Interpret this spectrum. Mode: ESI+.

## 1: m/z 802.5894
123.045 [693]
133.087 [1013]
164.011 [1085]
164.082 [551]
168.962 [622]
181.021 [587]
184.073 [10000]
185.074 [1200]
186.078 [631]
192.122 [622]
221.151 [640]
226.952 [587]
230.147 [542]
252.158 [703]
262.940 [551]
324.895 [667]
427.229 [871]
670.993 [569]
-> Tentatively the lipid PC 36:2;O (C44H84NO9P, [M+H]+). A better scan would help confirm this. Confidence 0.66. tR 606 s.
Assigned peaks: m/z 252.158 C14H22NO3+ | m/z 192.122 C8H18NO4+ | m/z 184.073 C5H15NO4P+ | m/z 164.011 C4H7NO4P+

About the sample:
Sample origin: Mus musculus
Instrument: maXis 4G
Treatment: vehicle
Extract: methanol-water (7:3)
Material: gallbladder
Project: Bile acids gavage experiment
